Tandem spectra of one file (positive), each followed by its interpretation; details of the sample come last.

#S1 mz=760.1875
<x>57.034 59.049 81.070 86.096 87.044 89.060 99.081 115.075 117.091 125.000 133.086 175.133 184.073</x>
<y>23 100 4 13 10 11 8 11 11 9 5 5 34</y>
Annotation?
By mass alone: 117.091 C6H13O2+, 115.075 C6H11O2+, 99.081 C6H11O+, 89.060 C4H9O2+, 87.044 C4H7O2+, 86.096 C5H12N+, 59.049 C3H7O+, 57.034 C3H5O+. No formula scored well. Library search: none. Retention 3.9 min.

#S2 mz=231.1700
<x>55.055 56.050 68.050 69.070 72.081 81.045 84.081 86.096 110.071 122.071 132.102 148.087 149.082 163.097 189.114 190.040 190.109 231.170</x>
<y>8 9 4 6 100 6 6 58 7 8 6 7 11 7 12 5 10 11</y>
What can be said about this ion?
Likely formula C11H22N2O3 ([M+H]+, ion C11H23N2O3+). (p = 0.80). Retention 3.9 min.
Ranked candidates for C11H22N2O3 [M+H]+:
- Valylleucine, CC(C)CC(NC(=O)C(N)C(C)C)C(=O)O 16%
- Leucylvaline, CC(C)CC(N)C(=O)NC(C(=O)O)C(C)C 4%
- other 80%
Peaks:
- 55.055 C4H7+
- 56.050 C3H6N+
- 69.070 C5H9+
- 72.081 C4H10N+
- 81.045 C4H5N2+
- 84.081 C5H10N+
- 86.096 C5H12N+
- 132.102 C6H14NO2+ (loss of C5H9NO)
- 231.170 C11H23N2O3+ (precursor)

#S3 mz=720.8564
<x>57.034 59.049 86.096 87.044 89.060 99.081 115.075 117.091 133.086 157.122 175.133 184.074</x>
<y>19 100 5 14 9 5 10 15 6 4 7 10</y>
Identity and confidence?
By mass alone: 133.086 C6H13O3+, 117.091 C6H13O2+, 115.075 C6H11O2+, 89.060 C4H9O2+, 87.044 C4H7O2+, 59.049 C3H7O+, 57.034 C3H5O+. No formula scored well. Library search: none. Retention 4.0 min.

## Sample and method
Source: Mus musculus
Mass spectrometer: Q Exactive
Treatment: Trypanosoma cruzi infection
Method: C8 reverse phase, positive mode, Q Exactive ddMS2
Time: 12 days post infection
Material: small intestine contents
Project: Mice GIMap Small-Intestine Positive
Accession: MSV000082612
